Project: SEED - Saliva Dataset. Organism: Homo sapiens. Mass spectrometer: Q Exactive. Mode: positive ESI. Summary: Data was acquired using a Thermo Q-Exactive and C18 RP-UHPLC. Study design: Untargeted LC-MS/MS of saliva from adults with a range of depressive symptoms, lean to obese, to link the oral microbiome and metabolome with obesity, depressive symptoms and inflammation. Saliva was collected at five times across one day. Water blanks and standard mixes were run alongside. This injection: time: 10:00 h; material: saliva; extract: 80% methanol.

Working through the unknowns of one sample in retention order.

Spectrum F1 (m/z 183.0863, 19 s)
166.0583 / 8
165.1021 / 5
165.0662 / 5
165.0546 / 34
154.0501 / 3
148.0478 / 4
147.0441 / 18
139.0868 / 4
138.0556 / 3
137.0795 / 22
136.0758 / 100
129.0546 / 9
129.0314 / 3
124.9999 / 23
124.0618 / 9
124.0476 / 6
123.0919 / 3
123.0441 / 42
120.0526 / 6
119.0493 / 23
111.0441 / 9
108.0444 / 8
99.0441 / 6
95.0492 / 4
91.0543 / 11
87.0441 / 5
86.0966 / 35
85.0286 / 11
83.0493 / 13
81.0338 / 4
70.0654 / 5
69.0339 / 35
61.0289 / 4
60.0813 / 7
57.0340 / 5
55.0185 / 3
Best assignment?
Low-mass fragments fit 108.0444 C6H6NO+, 70.0654 C4H8N+, 60.0813 C3H10N+, 57.0340 C3H5O+. No confident formula. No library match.

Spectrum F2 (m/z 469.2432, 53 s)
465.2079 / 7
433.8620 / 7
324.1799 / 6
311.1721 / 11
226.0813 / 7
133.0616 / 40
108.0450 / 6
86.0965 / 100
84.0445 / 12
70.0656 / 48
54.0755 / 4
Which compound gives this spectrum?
Low-mass fragments fit 108.0450 C6H6NO+, 86.0965 C5H12N+, 84.0445 C4H6NO+, 70.0656 C4H8N+. Commonly read as 86.0965 (leucine or isoleucine immonium), 70.0656 (proline immonium), though other structures fit. No confident formula. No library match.

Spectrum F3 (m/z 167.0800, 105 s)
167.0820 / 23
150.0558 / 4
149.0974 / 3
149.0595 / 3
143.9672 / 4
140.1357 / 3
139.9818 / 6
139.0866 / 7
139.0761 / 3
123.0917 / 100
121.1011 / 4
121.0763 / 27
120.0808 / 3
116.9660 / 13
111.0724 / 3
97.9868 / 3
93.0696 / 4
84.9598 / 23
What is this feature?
Low-mass fragments fit 139.0866 C7H11N2O+, 123.0917 C7H11N2+, 121.0763 C7H9N2+. No confident formula. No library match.

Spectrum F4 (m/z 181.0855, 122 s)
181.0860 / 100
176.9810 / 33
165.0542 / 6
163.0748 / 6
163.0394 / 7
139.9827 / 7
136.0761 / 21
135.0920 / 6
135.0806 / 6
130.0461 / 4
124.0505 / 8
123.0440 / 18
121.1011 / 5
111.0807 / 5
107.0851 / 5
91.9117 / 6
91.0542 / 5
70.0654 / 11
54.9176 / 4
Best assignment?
Precursor loses H2O to 163.0748, CH2O2 to 135.0806, C2H2O3 to 107.0851. Low-mass fragments fit 136.0761 C8H10NO+, 135.0920 C8H11N2+, 135.0806 C9H11O+, 124.0505 C5H6N3O+, 123.0440 C7H7O2+, 121.1011 C9H13+, 111.0807 C7H11O+, 107.0851 C8H11+, 91.0542 C7H7+, 70.0654 C4H8N+. Commonly read as 136.0761 (tyrosine immonium), 70.0654 (proline immonium), though other structures fit. No confident formula. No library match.

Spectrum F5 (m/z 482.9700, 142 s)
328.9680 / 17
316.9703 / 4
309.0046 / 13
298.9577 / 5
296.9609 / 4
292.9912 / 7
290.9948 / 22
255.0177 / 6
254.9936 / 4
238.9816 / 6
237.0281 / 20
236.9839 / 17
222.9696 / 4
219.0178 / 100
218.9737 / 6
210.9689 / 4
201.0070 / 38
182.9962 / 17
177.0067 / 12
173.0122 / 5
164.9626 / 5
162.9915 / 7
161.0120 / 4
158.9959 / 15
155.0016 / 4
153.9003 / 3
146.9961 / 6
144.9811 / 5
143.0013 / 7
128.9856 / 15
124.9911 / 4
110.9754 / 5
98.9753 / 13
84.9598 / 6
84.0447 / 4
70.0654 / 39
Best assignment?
Reads as metal adduct ion.

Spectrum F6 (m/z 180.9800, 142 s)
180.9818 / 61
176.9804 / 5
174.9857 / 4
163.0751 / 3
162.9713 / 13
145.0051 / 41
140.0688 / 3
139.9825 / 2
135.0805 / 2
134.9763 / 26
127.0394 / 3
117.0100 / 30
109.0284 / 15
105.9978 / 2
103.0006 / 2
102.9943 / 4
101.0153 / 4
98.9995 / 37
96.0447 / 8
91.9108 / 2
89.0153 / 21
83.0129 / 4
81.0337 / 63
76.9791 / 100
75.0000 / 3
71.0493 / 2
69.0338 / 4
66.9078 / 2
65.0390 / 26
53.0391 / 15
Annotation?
No confident formula. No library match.

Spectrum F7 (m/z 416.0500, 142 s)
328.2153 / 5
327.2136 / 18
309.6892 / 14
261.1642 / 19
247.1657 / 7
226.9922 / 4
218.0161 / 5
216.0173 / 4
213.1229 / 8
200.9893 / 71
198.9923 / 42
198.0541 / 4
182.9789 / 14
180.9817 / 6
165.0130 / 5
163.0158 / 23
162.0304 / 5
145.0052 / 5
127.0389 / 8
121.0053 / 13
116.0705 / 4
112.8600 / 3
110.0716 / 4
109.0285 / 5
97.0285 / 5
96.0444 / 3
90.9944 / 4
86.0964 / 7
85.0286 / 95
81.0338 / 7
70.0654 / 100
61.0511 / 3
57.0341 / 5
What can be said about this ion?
Low-mass fragments fit 127.0389 C6H7O3+, 109.0285 C6H5O2+, 97.0285 C5H5O2+, 86.0964 C5H12N+, 85.0286 C4H5O2+, 81.0338 C5H5O+, 70.0654 C4H8N+, 57.0341 C3H5O+. Commonly read as 70.0654 (proline immonium), though other structures fit. No confident formula. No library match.

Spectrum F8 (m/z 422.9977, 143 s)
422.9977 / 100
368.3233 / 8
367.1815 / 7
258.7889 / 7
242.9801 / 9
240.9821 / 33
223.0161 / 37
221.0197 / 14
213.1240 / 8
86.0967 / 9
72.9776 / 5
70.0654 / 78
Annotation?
Low-mass fragments fit 86.0967 C5H12N+, 70.0654 C4H8N+. Commonly read as 70.0654 (proline immonium), though other structures fit. No confident formula. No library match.

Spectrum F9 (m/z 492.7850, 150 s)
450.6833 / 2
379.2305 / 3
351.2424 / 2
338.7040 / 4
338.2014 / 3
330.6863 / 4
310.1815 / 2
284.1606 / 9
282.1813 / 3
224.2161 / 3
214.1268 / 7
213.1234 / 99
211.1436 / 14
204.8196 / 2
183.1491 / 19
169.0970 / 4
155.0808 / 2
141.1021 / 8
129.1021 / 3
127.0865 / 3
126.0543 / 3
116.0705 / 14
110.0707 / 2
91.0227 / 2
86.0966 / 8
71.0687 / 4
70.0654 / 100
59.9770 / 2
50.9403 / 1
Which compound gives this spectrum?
Low-mass fragments fit 141.1021 C7H13N2O+, 116.0705 C5H10NO2+, 86.0966 C5H12N+, 70.0654 C4H8N+. Commonly read as 70.0654 (proline immonium), though other structures fit. No confident formula. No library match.

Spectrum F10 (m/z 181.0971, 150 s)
181.0977 / 89 precursor
176.9804 / 39
163.0868 / 16 C9H11N2O+
163.0750 / 10
142.0615 / 9
137.1071 / 100 C8H13N2+
136.0752 / 20 C8H10NO+
135.0917 / 41 C8H11N2+
132.9052 / 7
124.0504 / 16
121.0649 / 12 C8H9O+
93.0699 / 9 C7H9+
What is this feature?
The ion is C9H13N2O2+. This scan alone may not settle the call.

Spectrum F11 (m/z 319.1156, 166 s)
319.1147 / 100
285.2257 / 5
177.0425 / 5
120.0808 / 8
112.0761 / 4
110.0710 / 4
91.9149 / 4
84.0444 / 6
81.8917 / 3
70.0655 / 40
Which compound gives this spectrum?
Low-mass fragments fit 120.0808 C8H10N+, 112.0761 C6H10NO+, 110.0710 C5H8N3+, 84.0444 C4H6NO+, 70.0655 C4H8N+. Commonly read as 120.0808 (phenylalanine immonium), 70.0655 (proline immonium), though other structures fit. No confident formula. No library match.

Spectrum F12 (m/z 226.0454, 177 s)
226.0456 / 100 precursor
208.0349 / 15 C8H6N3O4+
203.0298 / 30
105.0336 / 70 C7H5O+
99.0034 / 4
95.9669 / 3
79.9812 / 3
77.9067 / 3
70.0654 / 3
52.0025 / 3
Which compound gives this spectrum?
[M+H]+ of C8H7N3O5; best candidate, uncertain: Zoalene, Cc1c(C(N)=O)cc([N+](=O)[O-])cc1[N+](=O)[O-].
Ranked candidates for C8H7N3O5 [M+H]+: Zoalene, Cc1c(C(N)=O)cc([N+](=O)[O-])cc1[N+](=O)[O-] (0.63); something else (0.37)

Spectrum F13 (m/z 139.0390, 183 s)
139.0391 / 9 precursor
131.9741 / 1
122.0316 / 4
121.0284 / 100 C7H5O2+
116.9718 / 2
116.9656 / 14
116.0018 / 1
114.0889 / 3
113.9636 / 4
97.0646 / 2
96.0805 / 1
93.0700 / 1
90.9476 / 2
80.9453 / 2
74.0967 / 29
72.9374 / 6
65.0389 / 2
56.9653 / 9
Which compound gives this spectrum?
[M+H]+ of C7H6O3; best candidate, uncertain: Salicylic acid, O=C(O)c1ccccc1O.
Ranked candidates for C7H6O3 [M+H]+: Salicylic acid, O=C(O)c1ccccc1O (0.68); O=C(O)C1=CC(=CO)C=C1 (0.11); 2-cyclopenta-2,4-dien-1-ylidene-2-hydroxyacetic acid, O=C(O)C(O)=C1C=CC=C1 (0.04); something else (0.17)

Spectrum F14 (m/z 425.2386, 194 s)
326.1711 / 4 C15H24N3O5+
312.1547 / 9 C14H22N3O5+
311.2156 / 1
215.1028 / 9 C9H15N2O4+
212.1475 / 4
211.1440 / 12 C11H19N2O2+
187.1077 / 27 C8H15N2O3+
184.1531 / 3
183.1492 / 26 C10H19N2O+
142.0863 / 2
86.0965 / 2
72.0809 / 6 C4H10N+
71.0688 / 3
70.0654 / 100 C4H8N+
Identity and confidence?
Best ion formula, uncertain: C20H33N4O6+.

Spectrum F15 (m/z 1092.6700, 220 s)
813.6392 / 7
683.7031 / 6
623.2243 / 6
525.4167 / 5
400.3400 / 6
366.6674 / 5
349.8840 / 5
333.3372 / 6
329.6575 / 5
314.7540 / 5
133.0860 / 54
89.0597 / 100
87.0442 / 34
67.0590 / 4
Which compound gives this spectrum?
Low-mass fragments fit 133.0860 C6H13O3+, 89.0597 C4H9O2+, 87.0442 C4H7O2+. Commonly read as 133.0860 (polyethylene glycol unit), 89.0597 (polyethylene glycol unit), though other structures fit. No confident formula. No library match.

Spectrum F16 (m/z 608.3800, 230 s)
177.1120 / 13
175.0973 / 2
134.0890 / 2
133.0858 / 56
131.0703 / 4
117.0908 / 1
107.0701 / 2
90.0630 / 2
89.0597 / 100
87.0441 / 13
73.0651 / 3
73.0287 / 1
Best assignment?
Formula candidates: C33H54NO9+, score 0.66. If right, neutral C33H50O9, [M+NH4]+. Under C33H54NO9+: peaks explained: 131.0703 C6H11O3+, 87.0441 C4H7O2+. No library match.
